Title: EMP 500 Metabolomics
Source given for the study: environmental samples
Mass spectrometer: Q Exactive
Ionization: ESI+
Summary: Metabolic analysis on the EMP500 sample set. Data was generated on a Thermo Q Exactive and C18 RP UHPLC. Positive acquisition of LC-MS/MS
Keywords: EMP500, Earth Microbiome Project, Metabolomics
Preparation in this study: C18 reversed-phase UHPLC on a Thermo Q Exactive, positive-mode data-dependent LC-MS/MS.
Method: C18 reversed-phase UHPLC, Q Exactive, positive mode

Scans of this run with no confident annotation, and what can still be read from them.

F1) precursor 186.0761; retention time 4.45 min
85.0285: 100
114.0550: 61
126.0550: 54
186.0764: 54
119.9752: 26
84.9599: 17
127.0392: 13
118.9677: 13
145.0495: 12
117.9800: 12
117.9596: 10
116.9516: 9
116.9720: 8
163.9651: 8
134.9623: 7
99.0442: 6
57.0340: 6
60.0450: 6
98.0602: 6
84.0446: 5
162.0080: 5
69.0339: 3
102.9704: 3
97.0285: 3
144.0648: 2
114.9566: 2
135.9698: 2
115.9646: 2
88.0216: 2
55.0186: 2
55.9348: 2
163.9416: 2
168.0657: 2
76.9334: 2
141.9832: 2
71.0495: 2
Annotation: Losses from the precursor: C2H4O2 to 126.0550. Tentative formulas, best first: C8H12NO4+ 0.83. If right, neutral C8H11NO4, [M+H]+. Under C8H12NO4+: assigned ions: 145.0495 C6H9O4+, 127.0392 C6H7O3+, 126.0550 C6H8NO2+, 114.0550 C5H8NO2+, 99.0442 C5H7O2+, 98.0602 C5H8NO+, 85.0285 C4H5O2+, 84.0446 C4H6NO+, 60.0450 C2H6NO+, 57.0340 C3H5O+.

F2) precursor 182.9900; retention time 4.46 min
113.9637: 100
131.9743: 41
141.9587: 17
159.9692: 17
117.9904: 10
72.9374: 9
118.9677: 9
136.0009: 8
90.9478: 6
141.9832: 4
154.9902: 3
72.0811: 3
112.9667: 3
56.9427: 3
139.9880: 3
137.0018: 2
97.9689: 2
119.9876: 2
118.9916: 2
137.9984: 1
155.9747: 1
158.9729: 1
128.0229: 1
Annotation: Likely inorganic or metal-containing ion. Estimated probability 0.80.

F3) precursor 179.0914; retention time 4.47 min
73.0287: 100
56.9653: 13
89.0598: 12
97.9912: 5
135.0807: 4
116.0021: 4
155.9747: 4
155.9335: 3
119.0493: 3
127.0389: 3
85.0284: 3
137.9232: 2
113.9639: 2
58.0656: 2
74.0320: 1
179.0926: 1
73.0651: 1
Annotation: Tentative composition C7H15O5+. Estimated probability 0.63.
Peak formulas, by exact mass: 179.0926 = precursor; 89.0598 = C4H9O2+ loss of C3H6O3; 73.0287 = C3H5O2+ loss of C4H10O3
Ranked candidates for C7H14O5 [M+H]+: 0.40 2-[2-(2-hydroxyethoxy)ethoxy]ethyl formate, O=COCCOCCOCCO; 0.60 something else

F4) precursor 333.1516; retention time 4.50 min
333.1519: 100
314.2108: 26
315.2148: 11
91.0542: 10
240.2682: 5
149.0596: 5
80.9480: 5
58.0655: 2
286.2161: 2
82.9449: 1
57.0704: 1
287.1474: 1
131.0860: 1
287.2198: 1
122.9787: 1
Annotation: Tentative composition C13H26NaO8+. This ion alone may not settle the call.

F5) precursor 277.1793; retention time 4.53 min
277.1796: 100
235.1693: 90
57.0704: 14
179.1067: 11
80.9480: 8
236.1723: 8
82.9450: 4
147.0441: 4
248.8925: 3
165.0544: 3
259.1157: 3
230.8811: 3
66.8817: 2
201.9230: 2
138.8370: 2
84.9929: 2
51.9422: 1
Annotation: Likely formula C17H24O3 ([M+H]+, ion C17H25O3+). Estimated probability 0.79.
Peak formulas, by exact mass: 277.1796 = precursor; 235.1693 = C15H23O2+ loss of C2H2O; 179.1067 = C11H15O2+ loss of C6H10O; 147.0441 = C9H7O2+ loss of C8H18O; 57.0704 = C4H9+
Ranked candidates for C17H24O3 [M+H]+: 0.26 (2,6-ditert-butyl-4-formylphenyl) acetate, CC(=O)Oc1c(C(C)(C)C)cc(C=O)cc1C(C)(C)C; 0.05 (2,4-ditert-butyl-6-formylphenyl) acetate, CC(=O)Oc1c(C=O)cc(C(C)(C)C)cc1C(C)(C)C; 0.03 (3,6-ditert-butyl-2-formylphenyl) acetate, CC(=O)Oc1c(C(C)(C)C)ccc(C(C)(C)C)c1C=O; 0.03 CC(=O)OC=C1C=C(C(C)(C)C)C(=O)C(C(C)(C)C)=C1; 0.63 something else

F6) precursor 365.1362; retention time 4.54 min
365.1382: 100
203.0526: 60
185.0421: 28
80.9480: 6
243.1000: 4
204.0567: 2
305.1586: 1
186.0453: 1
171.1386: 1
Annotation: Tentative composition C20H22NaO5+. A better scan would help confirm this.

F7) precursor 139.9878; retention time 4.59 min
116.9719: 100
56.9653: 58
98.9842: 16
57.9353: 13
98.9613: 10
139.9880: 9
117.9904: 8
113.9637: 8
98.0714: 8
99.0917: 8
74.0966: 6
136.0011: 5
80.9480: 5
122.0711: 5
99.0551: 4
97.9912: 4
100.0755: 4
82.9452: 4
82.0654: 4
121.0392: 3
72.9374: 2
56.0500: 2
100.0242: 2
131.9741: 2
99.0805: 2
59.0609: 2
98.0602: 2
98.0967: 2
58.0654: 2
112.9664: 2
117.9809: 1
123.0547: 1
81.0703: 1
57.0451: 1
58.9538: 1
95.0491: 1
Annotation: Likely inorganic or metal-containing ion. Estimated probability 0.80.

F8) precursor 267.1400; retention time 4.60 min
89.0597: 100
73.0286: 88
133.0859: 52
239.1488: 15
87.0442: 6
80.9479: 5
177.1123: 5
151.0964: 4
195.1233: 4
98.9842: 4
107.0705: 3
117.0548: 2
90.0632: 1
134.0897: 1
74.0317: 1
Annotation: Small ions: 89.0597 C4H9O2+, 87.0442 C4H7O2+, 73.0286 C3H5O2+. Possible markers: 89.0597 (polyethylene glycol unit).

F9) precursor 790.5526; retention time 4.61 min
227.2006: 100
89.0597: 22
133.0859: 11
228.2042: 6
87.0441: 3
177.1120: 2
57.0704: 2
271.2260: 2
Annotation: [M+NH4]+ of C38H76O15; probably CCCCCCCCCCCC(=O)OCCOCCOCCOCCOCCOCCOCCOCCOCCOCCOCCOCCOCCO or a near isomer. Likely class: Fatty Acyls. Estimated probability 0.73.
Peak formulas, by exact mass: 227.2006 = C14H27O2+; 89.0597 = C4H9O2+
Ranked candidates for C38H76O15 [M+NH4]+: 0.73 CCCCCCCCCCCC(=O)OCCOCCOCCOCCOCCOCCOCCOCCOCCOCCOCCOCCOCCO; 0.27 something else

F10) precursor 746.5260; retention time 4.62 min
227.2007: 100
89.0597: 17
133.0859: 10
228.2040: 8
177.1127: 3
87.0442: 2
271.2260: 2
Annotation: [M+NH4]+ of C36H72O14; probably CCCCCCCCCCCC(=O)OCCOCCOCCOCCOCCOCCOCCOCCOCCOCCOCCOCCO or a near isomer. Likely class: Fatty Acyls. Estimated probability 0.71.
Peak formulas, by exact mass: 227.2007 = C14H27O2+; 89.0597 = C4H9O2+
Ranked candidates for C36H72O14 [M+NH4]+: 0.71 CCCCCCCCCCCC(=O)OCCOCCOCCOCCOCCOCCOCCOCCOCCOCCOCCOCCO; 0.29 something else

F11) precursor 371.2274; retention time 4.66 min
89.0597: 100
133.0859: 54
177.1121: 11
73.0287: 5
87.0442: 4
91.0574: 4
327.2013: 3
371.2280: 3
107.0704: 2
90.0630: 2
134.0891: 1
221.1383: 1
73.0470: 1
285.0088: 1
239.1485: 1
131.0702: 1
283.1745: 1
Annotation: Likely Octaethylene glycol, OCCOCCOCCOCCOCCOCCOCCOCCO (C16H34O9, [M+H]+). Likely class: Organooxygen compounds. Estimated probability 0.73.
Peak formulas, by exact mass: 371.2280 = precursor; 177.1121 = C8H17O4+ (piece *CCOCCOCCOCCO); 89.0597 = C4H9O2+ (piece *CCOCCO); 87.0442 = C4H7O2+; 73.0287 = C3H5O2+
Ranked candidates for C16H34O9 [M+H]+: 0.73 Octaethylene glycol, OCCOCCOCCOCCOCCOCCOCCOCCO; 0.27 something else

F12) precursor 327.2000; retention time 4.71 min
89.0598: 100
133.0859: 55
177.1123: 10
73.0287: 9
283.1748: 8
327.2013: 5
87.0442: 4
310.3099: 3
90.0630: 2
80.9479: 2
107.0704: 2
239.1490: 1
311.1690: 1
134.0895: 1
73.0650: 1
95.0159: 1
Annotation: Likely heptaethylene glycol, OCCOCCOCCOCCOCCOCCOCCO (C14H30O8, [M+H]+). Likely class: Organooxygen compounds. Estimated probability 0.74.
Peak formulas, by exact mass: 327.2013 = precursor; 283.1748 = C12H27O7+ loss of C2H4O; 177.1123 = C8H17O4+ (piece *CCOCCOCCOCCO); 89.0598 = C4H9O2+ (piece *CCOCCO); 73.0287 = C3H5O2+
Ranked candidates for C14H30O8 [M+H]+: 0.74 heptaethylene glycol, OCCOCCOCCOCCOCCOCCOCCO; 0.26 something else

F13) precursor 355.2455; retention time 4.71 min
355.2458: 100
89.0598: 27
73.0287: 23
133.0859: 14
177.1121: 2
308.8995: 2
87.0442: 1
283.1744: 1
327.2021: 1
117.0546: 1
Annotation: Likely formula C18H36O5 ([M+Na]+, ion C18H36NaO5+). This ion alone may not settle the call. Estimated probability 0.81.
Peak formulas, by exact mass: 355.2458 = precursor; 87.0442 = C4H7O2+; 73.0287 = C3H5O2+

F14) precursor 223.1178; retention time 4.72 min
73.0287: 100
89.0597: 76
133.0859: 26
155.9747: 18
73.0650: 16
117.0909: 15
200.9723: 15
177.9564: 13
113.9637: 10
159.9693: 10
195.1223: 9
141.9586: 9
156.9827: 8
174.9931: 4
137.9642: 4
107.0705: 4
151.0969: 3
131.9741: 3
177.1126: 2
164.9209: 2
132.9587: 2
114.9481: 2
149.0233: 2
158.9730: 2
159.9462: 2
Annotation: [M+H]+ of C9H18O6; best candidate, uncertain: 2-[2-[2-(2-hydroxyethoxy)ethoxy]ethoxy]ethyl formate, O=COCCOCCOCCOCCO. Likely class: Carboxylic acids and derivatives. Estimated probability 0.50.
Peak formulas, by exact mass: 195.1223 = C8H19O5+ loss of CO; 117.0909 = C6H13O2+ loss of C3H6O4; 89.0597 = C4H9O2+ loss of C5H10O4; 73.0650 = C4H9O+ loss of C5H10O5; 73.0287 = C3H5O2+ loss of C6H14O4
Ranked candidates for C9H18O6 [M+H]+: 0.50 2-[2-[2-(2-hydroxyethoxy)ethoxy]ethoxy]ethyl formate, O=COCCOCCOCCOCCO; 0.50 something else

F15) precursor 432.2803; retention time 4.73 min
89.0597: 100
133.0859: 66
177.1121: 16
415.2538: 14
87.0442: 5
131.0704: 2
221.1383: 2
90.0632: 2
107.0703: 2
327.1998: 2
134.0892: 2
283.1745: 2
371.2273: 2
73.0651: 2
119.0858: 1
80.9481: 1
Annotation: Likely Nonaethylene glycol, OCCOCCOCCOCCOCCOCCOCCOCCOCCO (C18H38O10, [M+NH4]+). Likely class: Organooxygen compounds. Estimated probability 0.88.
Peak formulas, by exact mass: 415.2538 = C18H39O10+ loss of NH3; 177.1121 = C8H17O4+ (piece *CCOCCOCCOCCO); 89.0597 = C4H9O2+ (piece *CCOCCO); 87.0442 = C4H7O2+
Ranked candidates for C18H38O10 [M+NH4]+: 0.88 Nonaethylene glycol, OCCOCCOCCOCCOCCOCCOCCOCCOCCO; 0.12 something else

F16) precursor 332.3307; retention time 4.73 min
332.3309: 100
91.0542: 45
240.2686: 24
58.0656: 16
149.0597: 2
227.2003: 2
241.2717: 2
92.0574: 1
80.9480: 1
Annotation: [M]+ of C23H42N; probably Benzyl-dimethyl-tetradecylammonium, CCCCCCCCCCCCCC[N+](C)(C)Cc1ccccc1 or a near isomer. Likely class: Benzene and substituted derivatives. Estimated probability 0.86.
Peak formulas, by exact mass: 332.3309 = precursor; 240.2686 = C16H34N+ loss of C7H8; 91.0542 = C7H7+; 58.0656 = C3H8N+
Ranked candidates for C23H42N [M]+: 0.86 Benzyl-dimethyl-tetradecylammonium, CCCCCCCCCCCCCC[N+](C)(C)Cc1ccccc1; 0.14 something else
